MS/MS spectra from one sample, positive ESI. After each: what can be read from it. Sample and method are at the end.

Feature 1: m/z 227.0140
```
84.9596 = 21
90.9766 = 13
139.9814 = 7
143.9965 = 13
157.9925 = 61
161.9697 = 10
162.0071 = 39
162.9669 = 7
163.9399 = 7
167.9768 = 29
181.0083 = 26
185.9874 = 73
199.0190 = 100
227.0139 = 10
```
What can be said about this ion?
Losses from the precursor: CO to 199.0190, CH2O2 to 181.0083. No formula scored well. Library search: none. Elutes at 0.3 min.

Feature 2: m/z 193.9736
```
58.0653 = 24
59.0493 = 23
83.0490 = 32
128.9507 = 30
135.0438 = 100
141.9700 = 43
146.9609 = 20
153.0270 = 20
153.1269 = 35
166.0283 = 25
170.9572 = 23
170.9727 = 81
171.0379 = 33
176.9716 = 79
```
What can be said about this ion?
No formula scored well. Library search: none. Elutes at 0.3 min.

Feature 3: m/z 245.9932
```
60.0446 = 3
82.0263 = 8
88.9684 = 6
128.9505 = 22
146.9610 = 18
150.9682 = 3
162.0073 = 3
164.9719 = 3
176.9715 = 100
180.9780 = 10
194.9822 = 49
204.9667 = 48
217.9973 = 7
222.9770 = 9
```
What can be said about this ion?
Likely inorganic or metal-containing ion. (p = 0.80). Elutes at 0.3 min.

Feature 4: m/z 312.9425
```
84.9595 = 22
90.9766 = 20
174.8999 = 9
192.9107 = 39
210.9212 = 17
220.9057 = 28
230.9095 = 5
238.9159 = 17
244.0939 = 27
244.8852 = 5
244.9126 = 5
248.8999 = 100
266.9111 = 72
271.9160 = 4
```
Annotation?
Likely inorganic or metal-containing ion. (p = 0.80). Elutes at 0.3 min.

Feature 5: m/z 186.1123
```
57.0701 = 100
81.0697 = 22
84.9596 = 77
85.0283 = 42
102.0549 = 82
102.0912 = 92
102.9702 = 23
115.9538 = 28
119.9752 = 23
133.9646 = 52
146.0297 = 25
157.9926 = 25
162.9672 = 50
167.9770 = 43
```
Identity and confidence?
Tentative composition C9H16NO3+. A better scan would help confirm this. Much of the strong signal is not assigned to this ion. Elutes at 0.3 min.

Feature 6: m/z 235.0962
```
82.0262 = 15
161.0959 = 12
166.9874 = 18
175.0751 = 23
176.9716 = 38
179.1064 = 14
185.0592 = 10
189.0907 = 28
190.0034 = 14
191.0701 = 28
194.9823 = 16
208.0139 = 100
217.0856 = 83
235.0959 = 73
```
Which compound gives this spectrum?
Ion C13H15O4+, likely [M+H]+ of C13H14O4; structure open. Elutes at 0.3 min.

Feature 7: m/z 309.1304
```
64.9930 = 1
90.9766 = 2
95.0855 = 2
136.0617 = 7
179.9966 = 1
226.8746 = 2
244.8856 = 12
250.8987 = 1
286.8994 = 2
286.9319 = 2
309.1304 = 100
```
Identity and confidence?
Small ions: 136.0617 C5H6N5+, 95.0855 C7H11+. Often a marker: 136.0617 (protonated adenine); isomers are possible. No formula scored well. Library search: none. Elutes at 0.3 min.

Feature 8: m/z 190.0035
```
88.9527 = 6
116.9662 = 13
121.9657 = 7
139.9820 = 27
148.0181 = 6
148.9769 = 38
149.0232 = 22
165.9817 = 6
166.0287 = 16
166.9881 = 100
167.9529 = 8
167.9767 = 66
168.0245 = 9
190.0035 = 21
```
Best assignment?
Likely inorganic or metal-containing ion. (p = 0.80). Elutes at 0.3 min.

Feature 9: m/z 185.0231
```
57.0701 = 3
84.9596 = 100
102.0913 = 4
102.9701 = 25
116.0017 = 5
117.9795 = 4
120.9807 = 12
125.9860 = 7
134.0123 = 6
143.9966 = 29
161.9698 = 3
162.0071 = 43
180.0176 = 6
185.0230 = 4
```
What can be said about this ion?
Reads as calcium adduct ion (CaC5H9N2O3+). (p = 0.93). Elutes at 0.4 min.

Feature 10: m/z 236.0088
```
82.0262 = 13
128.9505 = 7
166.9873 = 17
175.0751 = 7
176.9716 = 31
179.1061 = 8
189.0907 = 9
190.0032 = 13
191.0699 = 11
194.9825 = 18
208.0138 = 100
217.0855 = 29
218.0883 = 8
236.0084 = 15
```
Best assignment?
Likely metal adduct ion. (p = 0.56). Elutes at 0.4 min.

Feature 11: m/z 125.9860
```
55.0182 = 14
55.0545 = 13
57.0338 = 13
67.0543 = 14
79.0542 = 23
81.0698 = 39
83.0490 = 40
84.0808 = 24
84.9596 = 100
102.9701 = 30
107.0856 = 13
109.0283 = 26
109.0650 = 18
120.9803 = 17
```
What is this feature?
No formula scored well. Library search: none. Elutes at 0.4 min.

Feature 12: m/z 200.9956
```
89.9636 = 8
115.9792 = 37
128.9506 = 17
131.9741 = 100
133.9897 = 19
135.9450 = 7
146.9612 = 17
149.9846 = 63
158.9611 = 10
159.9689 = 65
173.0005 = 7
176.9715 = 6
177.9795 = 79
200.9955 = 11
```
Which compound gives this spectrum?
Likely inorganic or metal-containing ion. (p = 0.80). Elutes at 0.4 min.

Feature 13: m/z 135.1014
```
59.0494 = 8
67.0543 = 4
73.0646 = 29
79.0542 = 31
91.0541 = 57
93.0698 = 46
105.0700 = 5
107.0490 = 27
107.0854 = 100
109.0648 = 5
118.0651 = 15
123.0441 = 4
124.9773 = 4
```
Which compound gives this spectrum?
Ion C6H15O3+, likely [M+H]+ of C6H14O3; structure open. Elutes at 0.4 min.

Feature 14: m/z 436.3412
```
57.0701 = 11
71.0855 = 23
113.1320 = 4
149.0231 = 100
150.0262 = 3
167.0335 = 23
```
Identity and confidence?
Ion C26H46NO4+, likely [M+NH4]+ of C26H42O4; structure open. Class: Benzene and substituted derivatives. (p = 0.93). Elutes at 0.4 min.
Possible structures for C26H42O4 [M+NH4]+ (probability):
- Dinonyl phthalate, CCCCCCCCCOC(=O)c1ccccc1C(=O)OCCCCCCCCC, p=0.11
- Octyl decyl phthalate, CCCCCCCCCCOC(=O)c1ccccc1C(=O)OCCCCCCCC, p=0.05
- 1-O-heptyl 2-O-undecyl benzene-1,2-dicarboxylate, CCCCCCCCCCCOC(=O)c1ccccc1C(=O)OCCCCCCC, p=0.04
- bis(2-ethylheptyl) benzene-1,2-dicarboxylate, CCCCCC(CC)COC(=O)c1ccccc1C(=O)OCC(CC)CCCCC, p=0.03
- something else, p=0.77
Assigned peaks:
- 57.0701: C4H9+
- 71.0855: C5H11+
- 149.0231: C8H5O3+
- 167.0335: C8H7O4+

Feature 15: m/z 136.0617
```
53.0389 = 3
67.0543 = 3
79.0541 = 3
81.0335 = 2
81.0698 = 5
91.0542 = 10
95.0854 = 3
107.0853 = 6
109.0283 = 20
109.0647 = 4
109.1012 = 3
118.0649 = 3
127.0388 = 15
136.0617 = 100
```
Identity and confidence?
Tentative composition C5H6N5+. Elutes at 0.4 min.

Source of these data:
Sample origin: Alternaria
Acquired on: Q Exactive
Method: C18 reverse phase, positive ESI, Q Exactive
Time: 3 weeks
Extract: ethyl acetate
Material: fungal culture extract
Data set: Chemical and Genetic Fungal Diversity
Keywords: LCMS, ALTERNARIA
